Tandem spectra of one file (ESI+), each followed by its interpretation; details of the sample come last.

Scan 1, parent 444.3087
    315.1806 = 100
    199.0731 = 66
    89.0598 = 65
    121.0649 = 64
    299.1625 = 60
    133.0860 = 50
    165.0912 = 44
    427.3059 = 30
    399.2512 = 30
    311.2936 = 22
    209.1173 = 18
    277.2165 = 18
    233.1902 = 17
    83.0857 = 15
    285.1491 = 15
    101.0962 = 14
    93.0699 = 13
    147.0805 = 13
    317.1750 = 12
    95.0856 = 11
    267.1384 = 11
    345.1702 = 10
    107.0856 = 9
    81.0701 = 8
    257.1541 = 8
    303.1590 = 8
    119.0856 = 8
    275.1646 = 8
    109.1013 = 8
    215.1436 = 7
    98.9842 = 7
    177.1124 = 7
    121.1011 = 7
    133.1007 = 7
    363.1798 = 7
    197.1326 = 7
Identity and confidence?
Best ion formula, uncertain: C20H47NO7P+. This scan alone may not settle the call. Retention time: 10.5 min.
Peak assignments: 81.0701 C6H9+; 83.0857 C6H11+; 89.0598 C4H9O2+; 93.0699 C7H9+; 95.0856 C7H11+; 98.9842 H4O4P+; 101.0962 C6H13O+; 107.0856 C8H11+; 109.1013 C8H13+; 119.0856 C9H11+; 121.0649 C8H9O+; 121.1011 C9H13+; 133.0860 C6H13O3+; 133.1007 C10H13+; 147.0805 C10H11O+; 165.0912 C10H13O2+; 177.1124 C8H17O4+; 197.1326 C15H17+; 199.0731 C6H16O5P+; 209.1173 C12H17O3+; 215.1436 C15H19O+; 233.1902 C16H25O+; 277.2165 C18H29O2+ loss of C2H18NO5P; 299.1625 C12H28O6P+ loss of C8H19NO; 399.2512 C18H40O7P+ loss of C2H7N

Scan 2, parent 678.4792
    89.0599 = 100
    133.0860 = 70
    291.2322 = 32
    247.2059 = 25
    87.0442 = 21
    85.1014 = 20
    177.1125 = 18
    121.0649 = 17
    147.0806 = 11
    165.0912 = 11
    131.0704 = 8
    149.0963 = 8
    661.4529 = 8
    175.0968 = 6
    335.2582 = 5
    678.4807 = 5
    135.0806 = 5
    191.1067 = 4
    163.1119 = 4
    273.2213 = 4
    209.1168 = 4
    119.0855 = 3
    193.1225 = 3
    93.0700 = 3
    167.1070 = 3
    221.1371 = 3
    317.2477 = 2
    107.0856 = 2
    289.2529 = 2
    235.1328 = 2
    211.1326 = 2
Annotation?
Tentatively CCCCCCCCCc1ccc(OCCOCCOCCOCCOCCOCCOCCOCCOCCOCCO)cc1 or a related isomer (C35H64O11, [M+NH4]+). Class: Phenol ethers. Retention time: 10.7 min.
Peak assignments: 85.1014 C6H13+; 87.0442 C4H7O2+; 89.0599 C4H9O2+; 121.0649 C8H9O+; 131.0704 C6H11O3+; 133.0860 C6H13O3+; 135.0806 C9H11O+; 147.0806 C10H11O+; 149.0963 C10H13O+; 163.1119 C11H15O+; 165.0912 C10H13O2+; 175.0968 C8H15O4+; 177.1125 C8H17O4+; 191.1067 C12H15O2+; 247.2059 C17H27O+; 291.2322 C19H31O2+; 335.2582 C21H35O3+; 661.4529 C35H65O11+ loss of NH3; 678.4807 precursor
Possible structures for C35H64O11 [M+NH4]+ (probability): CCCCCCCCCc1ccc(OCCOCCOCCOCCOCCOCCOCCOCCOCCOCCO)cc1 (18%); CCCCCCC(C)(C)c1ccc(OCCOCCOCCOCCOCCOCCOCCOCCOCCOCCO)cc1 (14%); CC(C)CC(C)CC(C)c1ccc(OCCOCCOCCOCCOCCOCCOCCOCCOCCOCCO)cc1 (6%); none of these (62%)

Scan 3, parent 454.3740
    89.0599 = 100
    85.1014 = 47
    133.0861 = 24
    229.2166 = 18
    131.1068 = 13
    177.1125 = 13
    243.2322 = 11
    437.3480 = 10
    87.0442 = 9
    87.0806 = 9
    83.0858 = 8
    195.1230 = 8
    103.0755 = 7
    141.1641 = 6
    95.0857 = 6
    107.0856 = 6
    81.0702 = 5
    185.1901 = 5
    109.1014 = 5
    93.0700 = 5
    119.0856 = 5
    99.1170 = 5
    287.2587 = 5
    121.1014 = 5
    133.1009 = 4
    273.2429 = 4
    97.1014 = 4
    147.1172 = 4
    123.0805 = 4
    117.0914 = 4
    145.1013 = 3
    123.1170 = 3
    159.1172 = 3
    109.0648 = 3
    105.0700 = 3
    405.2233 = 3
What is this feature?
Tentatively CCCCCCCCCCCOCCOCCOCCOCCOCCOCCO or a related isomer (C23H48O7, [M+NH4]+). Class: Organooxygen compounds. Retention time: 10.6 min.
Peak assignments: 81.0702 C6H9+; 83.0858 C6H11+; 85.1014 C6H13+; 87.0442 C4H7O2+; 87.0806 C5H11O+; 89.0599 C4H9O2+; 93.0700 C7H9+; 95.0857 C7H11+; 99.1170 C7H15+; 103.0755 C5H11O2+; 107.0856 C8H11+; 109.1014 C8H13+; 119.0856 C9H11+; 121.1014 C9H13+; 131.1068 C7H15O2+; 133.0861 C6H13O3+; 133.1009 C10H13+; 141.1641 C10H21+; 177.1125 C8H17O4+; 185.1901 C12H25O+; 195.1230 C8H19O5+; 229.2166 C14H29O2+; 243.2322 C15H31O2+; 437.3480 C23H49O7+ loss of NH3

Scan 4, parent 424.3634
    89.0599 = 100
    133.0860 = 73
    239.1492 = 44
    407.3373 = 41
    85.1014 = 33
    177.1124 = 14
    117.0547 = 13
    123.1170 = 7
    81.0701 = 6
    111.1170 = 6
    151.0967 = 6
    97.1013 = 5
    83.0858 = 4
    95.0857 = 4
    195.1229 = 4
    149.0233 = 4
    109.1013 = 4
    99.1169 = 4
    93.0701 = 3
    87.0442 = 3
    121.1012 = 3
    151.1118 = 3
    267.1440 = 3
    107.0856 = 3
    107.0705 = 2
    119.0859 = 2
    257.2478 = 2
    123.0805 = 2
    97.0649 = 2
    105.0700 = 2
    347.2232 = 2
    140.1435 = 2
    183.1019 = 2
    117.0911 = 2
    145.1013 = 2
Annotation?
Likely Laureth-5, CCCCCCCCCCCCOCCOCCOCCOCCOCCO or a close isomer (C22H46O6, [M+NH4]+). Class: Organooxygen compounds. Retention time: 10.8 min.
Peak assignments: 81.0701 C6H9+; 83.0858 C6H11+; 85.1014 C6H13+; 95.0857 C7H11+; 97.1013 C7H13+; 111.1170 C8H15+; 117.0547 C5H9O3+; 123.1170 C9H15+; 151.0967 C6H15O4+; 195.1229 C8H19O5+; 239.1492 C10H23O6+ loss of C12H27N; 407.3373 C22H47O6+ loss of NH3
Possible structures for C22H46O6 [M+NH4]+ (probability): Laureth-5, CCCCCCCCCCCCOCCOCCOCCOCCOCCO (80%); none of these (20%)

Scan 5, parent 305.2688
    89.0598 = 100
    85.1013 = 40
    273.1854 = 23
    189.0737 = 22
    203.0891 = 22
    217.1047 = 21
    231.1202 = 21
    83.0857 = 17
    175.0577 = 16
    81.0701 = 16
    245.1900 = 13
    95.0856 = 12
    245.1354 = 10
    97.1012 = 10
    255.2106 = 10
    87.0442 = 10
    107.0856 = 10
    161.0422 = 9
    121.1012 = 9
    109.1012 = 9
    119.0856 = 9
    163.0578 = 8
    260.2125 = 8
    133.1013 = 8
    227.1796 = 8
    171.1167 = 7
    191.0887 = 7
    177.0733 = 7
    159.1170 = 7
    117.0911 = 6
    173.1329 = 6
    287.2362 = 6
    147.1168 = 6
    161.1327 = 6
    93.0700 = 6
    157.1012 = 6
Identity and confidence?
Tentatively 2-[2-(2-undecoxyethoxy)ethoxy]ethanol, CCCCCCCCCCCOCCOCCOCCO or a related isomer (C17H36O4, [M+H]+). Retention time: 10.7 min.
Peak assignments: 81.0701 C6H9+; 83.0857 C6H11+; 85.1013 C6H13+; 87.0442 C4H7O2+; 93.0700 C7H9+; 95.0856 C7H11+; 97.1012 C7H13+; 107.0856 C8H11+ loss of C9H26O4; 109.1012 C8H13+ loss of C9H24O4; 117.0911 C6H13O2+ loss of C11H24O2; 119.0856 C9H11+ loss of C8H26O4; 121.1012 C9H13+ loss of C8H24O4; 133.1013 C10H13+ loss of C7H24O4; 147.1168 C11H15+ loss of C6H22O4; 161.1327 C12H17+ loss of C5H20O4
Possible structures for C17H36O4 [M+H]+ (probability): 2-[2-(2-undecoxyethoxy)ethoxy]ethanol, CCCCCCCCCCCOCCOCCOCCO (27%); none of these (73%)

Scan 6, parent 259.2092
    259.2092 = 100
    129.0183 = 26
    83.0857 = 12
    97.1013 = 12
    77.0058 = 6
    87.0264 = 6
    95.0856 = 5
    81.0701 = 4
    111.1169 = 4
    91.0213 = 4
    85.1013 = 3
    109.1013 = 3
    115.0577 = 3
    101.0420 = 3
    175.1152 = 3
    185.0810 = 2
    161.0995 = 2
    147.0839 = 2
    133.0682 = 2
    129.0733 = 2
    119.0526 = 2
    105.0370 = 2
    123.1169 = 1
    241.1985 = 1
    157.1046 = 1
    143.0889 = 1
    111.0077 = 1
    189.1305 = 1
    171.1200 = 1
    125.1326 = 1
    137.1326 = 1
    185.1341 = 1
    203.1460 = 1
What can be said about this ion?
Ion C15H31OS+, likely [M+H]+ of C15H30OS; structure open. This scan alone may not settle the call. Retention time: 10.6 min.
Peak assignments: 77.0058 C2H5OS+ loss of C13H26; 81.0701 C6H9+ loss of C9H22OS; 83.0857 C6H11+ loss of C9H20OS; 85.1013 C6H13+ loss of C9H18OS; 87.0264 C4H7S+ loss of C11H24O; 91.0213 C3H7OS+ loss of C12H24; 95.0856 C7H11+ loss of C8H20OS; 97.1013 C7H13+ loss of C8H18OS; 101.0420 C5H9S+ loss of C10H22O; 105.0370 C4H9OS+ loss of C11H22; 109.1013 C8H13+ loss of C7H18OS; 111.1169 C8H15+ loss of C7H16OS; 115.0577 C6H11S+ loss of C9H20O; 119.0526 C5H11OS+ loss of C10H20; 123.1169 C9H15+ loss of C6H16OS; 129.0733 C7H13S+ loss of C8H18O; 133.0682 C6H13OS+ loss of C9H18; 143.0889 C8H15S+ loss of C7H16O; 147.0839 C7H15OS+ loss of C8H16; 157.1046 C9H17S+ loss of C6H14O; 161.0995 C8H17OS+ loss of C7H14; 175.1152 C9H19OS+ loss of C6H12; 241.1985 C15H29S+ loss of H2O; 259.2092 precursor

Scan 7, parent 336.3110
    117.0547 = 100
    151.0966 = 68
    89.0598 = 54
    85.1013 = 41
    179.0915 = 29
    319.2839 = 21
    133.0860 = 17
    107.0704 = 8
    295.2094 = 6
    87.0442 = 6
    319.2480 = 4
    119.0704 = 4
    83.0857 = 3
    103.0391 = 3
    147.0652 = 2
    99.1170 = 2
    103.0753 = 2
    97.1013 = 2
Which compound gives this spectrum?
Tentatively Triethylene Glycol Monododecyl Ether, CCCCCCCCCCCCOCCOCCOCCO or a related isomer (C18H38O4, [M+NH4]+). Class: Organooxygen compounds. Retention time: 10.8 min.
Peak assignments: 85.1013 C6H13+; 87.0442 C4H7O2+; 107.0704 C4H11O3+; 117.0547 C5H9O3+; 151.0966 C6H15O4+ loss of C12H27N; 319.2839 C18H39O4+ loss of NH3
Possible structures for C18H38O4 [M+NH4]+ (probability): Triethylene Glycol Monododecyl Ether, CCCCCCCCCCCCOCCOCCOCCO (68%); 2-[2-[2-(9-methylundecoxy)ethoxy]ethoxy]ethanol, CCC(C)CCCCCCCCOCCOCCOCCO (4%); none of these (28%)

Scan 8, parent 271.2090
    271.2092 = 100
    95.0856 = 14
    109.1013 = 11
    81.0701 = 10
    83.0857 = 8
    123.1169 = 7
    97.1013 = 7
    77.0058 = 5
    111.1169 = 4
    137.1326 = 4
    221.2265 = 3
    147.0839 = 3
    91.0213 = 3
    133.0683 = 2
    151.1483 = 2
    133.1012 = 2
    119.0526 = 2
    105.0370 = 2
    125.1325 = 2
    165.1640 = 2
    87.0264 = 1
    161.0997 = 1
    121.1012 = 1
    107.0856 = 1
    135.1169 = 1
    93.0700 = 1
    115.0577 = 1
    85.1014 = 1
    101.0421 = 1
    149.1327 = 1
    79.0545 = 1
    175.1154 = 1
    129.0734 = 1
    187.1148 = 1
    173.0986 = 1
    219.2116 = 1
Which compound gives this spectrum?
Ion C16H31OS+, likely [M+H]+ of C16H30OS; structure open. Retention time: 10.6 min.
Peak assignments: 77.0058 C2H5OS+ loss of C14H26; 79.0545 C6H7+ loss of C10H24OS; 81.0701 C6H9+ loss of C10H22OS; 83.0857 C6H11+ loss of C10H20OS; 85.1014 C6H13+ loss of C10H18OS; 87.0264 C4H7S+ loss of C12H24O; 91.0213 C3H7OS+ loss of C13H24; 93.0700 C7H9+ loss of C9H22OS; 95.0856 C7H11+ loss of C9H20OS; 97.1013 C7H13+ loss of C9H18OS; 101.0421 C5H9S+ loss of C11H22O; 105.0370 C4H9OS+ loss of C12H22; 107.0856 C8H11+ loss of C8H20OS; 109.1013 C8H13+ loss of C8H18OS; 111.1169 C8H15+ loss of C8H16OS; 115.0577 C6H11S+ loss of C10H20O; 119.0526 C5H11OS+ loss of C11H20; 121.1012 C9H13+ loss of C7H18OS; 123.1169 C9H15+ loss of C7H16OS; 125.1325 C9H17+ loss of C7H14OS; 129.0734 C7H13S+ loss of C9H18O; 133.0683 C6H13OS+ loss of C10H18; 133.1012 C10H13+ loss of C6H18OS; 135.1169 C10H15+ loss of C6H16OS; 137.1326 C10H17+ loss of C6H14OS; 147.0839 C7H15OS+ loss of C9H16; 149.1327 C11H17+ loss of C5H14OS; 151.1483 C11H19+ loss of C5H12OS; 161.0997 C8H17OS+ loss of C8H14; 165.1640 C12H21+ loss of C4H10OS; 175.1154 C9H19OS+ loss of C7H12; 187.1148 C10H19OS+ loss of C6H12; 221.2265 C16H29+ loss of H2OS; 271.2092 precursor

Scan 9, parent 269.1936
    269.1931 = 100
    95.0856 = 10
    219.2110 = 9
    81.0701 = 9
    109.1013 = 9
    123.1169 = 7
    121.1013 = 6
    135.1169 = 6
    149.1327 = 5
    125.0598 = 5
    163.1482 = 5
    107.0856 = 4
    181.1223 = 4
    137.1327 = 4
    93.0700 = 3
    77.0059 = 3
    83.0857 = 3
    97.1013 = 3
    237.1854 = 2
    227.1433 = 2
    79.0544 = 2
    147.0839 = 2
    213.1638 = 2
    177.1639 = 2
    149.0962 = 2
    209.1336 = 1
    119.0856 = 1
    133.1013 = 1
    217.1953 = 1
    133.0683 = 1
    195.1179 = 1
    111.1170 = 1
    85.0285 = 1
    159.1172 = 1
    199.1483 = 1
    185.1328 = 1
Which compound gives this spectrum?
Best ion formula, uncertain: C16H29OS+. Retention time: 10.5 min.
Peak assignments: 77.0059 C2H5OS+ loss of C14H24; 79.0544 C6H7+ loss of C10H22OS; 81.0701 C6H9+ loss of C10H20OS; 83.0857 C6H11+ loss of C10H18OS; 93.0700 C7H9+ loss of C9H20OS; 95.0856 C7H11+ loss of C9H18OS; 97.1013 C7H13+ loss of C9H16OS; 107.0856 C8H11+ loss of C8H18OS; 109.1013 C8H13+ loss of C8H16OS; 111.1170 C8H15+ loss of C8H14OS; 119.0856 C9H11+ loss of C7H18OS; 121.1013 C9H13+ loss of C7H16OS; 123.1169 C9H15+ loss of C7H14OS; 133.0683 C6H13OS+ loss of C10H16; 133.1013 C10H13+ loss of C6H16OS; 135.1169 C10H15+ loss of C6H14OS; 137.1327 C10H17+ loss of C6H12OS; 147.0839 C7H15OS+ loss of C9H14; 149.0962 C10H13O+ loss of C6H16S; 149.1327 C11H17+ loss of C5H12OS; 163.1482 C12H19+ loss of C4H10OS; 177.1639 C13H21+ loss of C3H8OS; 217.1953 C16H25+ loss of H4OS; 219.2110 C16H27+ loss of H2OS; 269.1931 precursor

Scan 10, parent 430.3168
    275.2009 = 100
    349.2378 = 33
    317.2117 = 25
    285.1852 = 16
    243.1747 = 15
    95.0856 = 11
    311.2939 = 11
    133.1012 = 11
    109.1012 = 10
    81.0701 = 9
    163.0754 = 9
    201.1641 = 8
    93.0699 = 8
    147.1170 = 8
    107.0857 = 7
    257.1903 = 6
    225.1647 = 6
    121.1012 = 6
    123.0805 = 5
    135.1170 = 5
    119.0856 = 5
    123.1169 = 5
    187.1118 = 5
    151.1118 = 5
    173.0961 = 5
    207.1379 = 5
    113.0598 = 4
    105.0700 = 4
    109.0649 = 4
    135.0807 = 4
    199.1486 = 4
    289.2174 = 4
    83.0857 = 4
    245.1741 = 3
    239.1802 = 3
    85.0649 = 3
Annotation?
Composition C23H44NO6+; not identified further. This scan alone may not settle the call. Retention time: 10.6 min.

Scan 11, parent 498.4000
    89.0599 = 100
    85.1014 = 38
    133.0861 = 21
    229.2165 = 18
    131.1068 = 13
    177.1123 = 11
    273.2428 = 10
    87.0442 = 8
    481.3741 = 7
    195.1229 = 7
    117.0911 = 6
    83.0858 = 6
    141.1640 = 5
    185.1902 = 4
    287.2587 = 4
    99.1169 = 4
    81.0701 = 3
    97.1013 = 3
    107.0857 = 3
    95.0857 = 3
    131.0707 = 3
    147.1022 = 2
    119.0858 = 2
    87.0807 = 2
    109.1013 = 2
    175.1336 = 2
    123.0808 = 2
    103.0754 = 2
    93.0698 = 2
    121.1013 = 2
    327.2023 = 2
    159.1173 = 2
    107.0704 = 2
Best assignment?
Tentatively CCCCCCCCCCCOCCOCCOCCOCCOCCOCCOCCO or a related isomer (C25H52O8, [M+NH4]+). Class: Organooxygen compounds. Retention time: 10.6 min.
Peak assignments: 83.0858 C6H11+; 85.1014 C6H13+; 87.0442 C4H7O2+; 89.0599 C4H9O2+; 99.1169 C7H15+; 117.0911 C6H13O2+; 131.1068 C7H15O2+; 133.0861 C6H13O3+; 141.1640 C10H21+; 177.1123 C8H17O4+; 185.1902 C12H25O+; 195.1229 C8H19O5+; 229.2165 C14H29O2+; 273.2428 C16H33O3+; 481.3741 C25H53O8+ loss of NH3

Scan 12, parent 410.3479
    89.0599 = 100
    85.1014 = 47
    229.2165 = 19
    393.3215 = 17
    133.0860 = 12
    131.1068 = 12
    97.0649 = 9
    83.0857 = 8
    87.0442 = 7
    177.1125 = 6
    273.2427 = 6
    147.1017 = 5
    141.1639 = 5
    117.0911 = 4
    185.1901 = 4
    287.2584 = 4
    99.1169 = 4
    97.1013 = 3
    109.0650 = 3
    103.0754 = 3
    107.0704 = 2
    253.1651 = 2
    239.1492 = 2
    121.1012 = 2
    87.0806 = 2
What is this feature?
Tentatively 2-[2-[2-[2-(2-undecoxyethoxy)ethoxy]ethoxy]ethoxy]ethanol, CCCCCCCCCCCOCCOCCOCCOCCOCCO or a related isomer (C21H44O6, [M+NH4]+). Class: Organooxygen compounds. Retention time: 10.6 min.
Peak assignments: 83.0857 C6H11+; 85.1014 C6H13+; 87.0442 C4H7O2+; 97.0649 C6H9O+; 117.0911 C6H13O2+; 131.1068 C7H15O2+; 141.1639 C10H21+; 147.1017 C7H15O3+; 185.1901 C12H25O+; 393.3215 C21H45O6+ loss of NH3

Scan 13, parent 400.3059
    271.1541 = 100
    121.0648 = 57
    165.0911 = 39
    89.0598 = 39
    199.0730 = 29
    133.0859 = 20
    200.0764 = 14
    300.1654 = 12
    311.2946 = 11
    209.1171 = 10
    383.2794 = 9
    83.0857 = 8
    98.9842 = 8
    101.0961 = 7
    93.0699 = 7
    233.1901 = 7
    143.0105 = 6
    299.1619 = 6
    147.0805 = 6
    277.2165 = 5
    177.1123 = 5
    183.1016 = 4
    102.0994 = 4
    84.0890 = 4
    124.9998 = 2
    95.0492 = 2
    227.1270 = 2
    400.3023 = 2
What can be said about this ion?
Tentatively Triton X-45(n=4), CC(C)(C)CC(C)(C)c1ccc(OCCOCCOCCOCCO)cc1 or a related isomer (C22H38O5, [M+NH4]+). Retention time: 10.5 min.
Peak assignments: 83.0857 C6H11+; 93.0699 C7H9+; 101.0961 C6H13O+; 121.0648 C8H9O+; 147.0805 C10H11O+; 165.0911 C10H13O2+; 183.1016 C10H15O3+; 209.1171 C12H17O3+ loss of C10H25NO2; 271.1541 C14H23O5+ loss of C8H19N; 311.2946 C20H39O2+ loss of C2H3NO3; 383.2794 C22H39O5+ loss of NH3; 400.3023 precursor
Possible structures for C22H38O5 [M+NH4]+ (probability): Triton X-45(n=4), CC(C)(C)CC(C)(C)c1ccc(OCCOCCOCCOCCO)cc1 (35%); none of these (65%)

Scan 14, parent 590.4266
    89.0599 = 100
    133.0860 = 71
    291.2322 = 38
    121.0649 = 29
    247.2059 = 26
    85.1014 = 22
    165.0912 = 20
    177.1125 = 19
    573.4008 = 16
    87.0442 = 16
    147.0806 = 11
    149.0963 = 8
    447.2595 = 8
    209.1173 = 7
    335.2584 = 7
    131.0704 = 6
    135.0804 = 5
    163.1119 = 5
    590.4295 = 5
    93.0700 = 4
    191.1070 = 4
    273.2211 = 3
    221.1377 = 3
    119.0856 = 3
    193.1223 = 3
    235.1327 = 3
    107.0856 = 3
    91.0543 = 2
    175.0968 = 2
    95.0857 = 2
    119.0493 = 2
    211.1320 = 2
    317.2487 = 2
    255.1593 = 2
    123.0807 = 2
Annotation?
Tentatively CCCCCCCCCc1ccc(OCCOCCOCCOCCOCCOCCOCCOCCO)cc1 or a related isomer (C31H56O9, [M+NH4]+). Class: Phenol ethers. Retention time: 10.8 min.
Peak assignments: 85.1014 C6H13+; 87.0442 C4H7O2+; 93.0700 C7H9+; 121.0649 C8H9O+; 131.0704 C6H11O3+; 135.0804 C9H11O+; 147.0806 C10H11O+; 149.0963 C10H13O+; 163.1119 C11H15O+; 165.0912 C10H13O2+; 191.1070 C12H15O2+; 209.1173 C12H17O3+; 247.2059 C17H27O+; 291.2322 C19H31O2+; 447.2595 C22H39O9+ loss of C9H21N; 573.4008 C31H57O9+ loss of NH3; 590.4295 precursor
Possible structures for C31H56O9 [M+NH4]+ (probability): CCCCCCCCCc1ccc(OCCOCCOCCOCCOCCOCCOCCOCCO)cc1 (30%); CCCCCCC(C)(C)c1ccc(OCCOCCOCCOCCOCCOCCOCCOCCO)cc1 (20%); none of these (50%)

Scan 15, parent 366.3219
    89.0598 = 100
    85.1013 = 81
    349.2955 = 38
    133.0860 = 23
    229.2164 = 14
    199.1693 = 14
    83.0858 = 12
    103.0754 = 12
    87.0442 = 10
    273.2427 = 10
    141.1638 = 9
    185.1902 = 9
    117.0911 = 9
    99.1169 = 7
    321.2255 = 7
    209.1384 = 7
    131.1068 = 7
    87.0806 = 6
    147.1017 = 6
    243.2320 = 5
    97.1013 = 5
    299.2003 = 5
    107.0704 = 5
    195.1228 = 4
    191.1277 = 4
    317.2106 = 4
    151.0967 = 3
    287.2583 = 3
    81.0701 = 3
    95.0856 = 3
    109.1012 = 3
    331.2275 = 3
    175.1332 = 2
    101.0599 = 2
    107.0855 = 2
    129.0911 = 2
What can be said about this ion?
Precursor loses NH3 to 349.2955. Fragments with one fitting formula: 147.1017 C7H15O3+, 141.1638 C10H21+, 133.0860 C6H13O3+, 131.1068 C7H15O2+, 117.0911 C6H13O2+, 103.0754 C5H11O2+, 99.1169 C7H15+, 97.1013 C7H13+, 89.0598 C4H9O2+, 87.0806 C5H11O+, 87.0442 C4H7O2+, 85.1013 C6H13+, 83.0858 C6H11+. Commonly read as 133.0860 (polyethylene glycol unit), 89.0598 (polyethylene glycol unit), though other structures fit. Formula: undetermined. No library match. Retention time: 10.7 min.

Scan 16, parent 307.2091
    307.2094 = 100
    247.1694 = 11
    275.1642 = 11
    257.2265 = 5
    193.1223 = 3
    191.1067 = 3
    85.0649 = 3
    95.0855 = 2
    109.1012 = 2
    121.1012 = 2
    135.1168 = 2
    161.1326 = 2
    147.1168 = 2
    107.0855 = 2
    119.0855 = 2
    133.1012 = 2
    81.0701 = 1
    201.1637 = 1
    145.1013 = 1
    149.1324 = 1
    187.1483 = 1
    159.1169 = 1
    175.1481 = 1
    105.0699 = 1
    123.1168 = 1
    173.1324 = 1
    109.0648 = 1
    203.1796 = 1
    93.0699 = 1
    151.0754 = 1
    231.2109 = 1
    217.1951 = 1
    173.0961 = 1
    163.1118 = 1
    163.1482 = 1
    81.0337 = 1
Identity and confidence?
Ion C19H31OS+, likely [M+H]+ of C19H30OS; structure open. Retention time: 10.5 min.
Peak assignments: 81.0337 C5H5O+; 81.0701 C6H9+; 85.0649 C5H9O+; 93.0699 C7H9+; 95.0855 C7H11+; 105.0699 C8H9+; 107.0855 C8H11+; 109.0648 C7H9O+ loss of C12H22S; 109.1012 C8H13+ loss of C11H18OS; 119.0855 C9H11+ loss of C10H20OS; 121.1012 C9H13+ loss of C10H18OS; 123.1168 C9H15+ loss of C10H16OS; 133.1012 C10H13+ loss of C9H18OS; 135.1168 C10H15+ loss of C9H16OS; 145.1013 C11H13+ loss of C8H18OS; 147.1168 C11H15+ loss of C8H16OS; 149.1324 C11H17+ loss of C8H14OS; 159.1169 C12H15+ loss of C7H16OS; 161.1326 C12H17+ loss of C7H14OS; 163.1118 C11H15O+ loss of C8H16S; 163.1482 C12H19+ loss of C7H12OS; 173.0961 C12H13O+ loss of C7H18S; 173.1324 C13H17+ loss of C6H14OS; 175.1481 C13H19+ loss of C6H12OS; 187.1483 C14H19+ loss of C5H12OS; 201.1637 C15H21+ loss of C4H10OS; 203.1796 C15H23+ loss of C4H8OS; 217.1951 C16H25+ loss of C3H6OS; 231.2109 C17H27+ loss of C2H4OS; 257.2265 C19H29+ loss of H2OS; 307.2094 precursor
Possible structures for C19H30OS [M+H]+ (probability): Epitiostanol, CC12CCC3C(CCC4CC5SC5CC43C)C1CCC2O (46%); CC12CCC(O)CC1=CCC1C2CCC2(C)C(S)CCC12 (10%); CC12CCC(S)CC1=CCC1C2CCC2(C)C(O)CCC12 (4%); none of these (40%)

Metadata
Source given for the study: environmental samples
Mass spectrometer: Q Exactive
Study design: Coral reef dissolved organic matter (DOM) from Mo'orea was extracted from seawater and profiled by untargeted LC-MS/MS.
Material: seawater DOM (PPL extract)
Setting: coral reef, Mo'orea
Method: Q Exactive LC-MS/MS, PPL extract
Study: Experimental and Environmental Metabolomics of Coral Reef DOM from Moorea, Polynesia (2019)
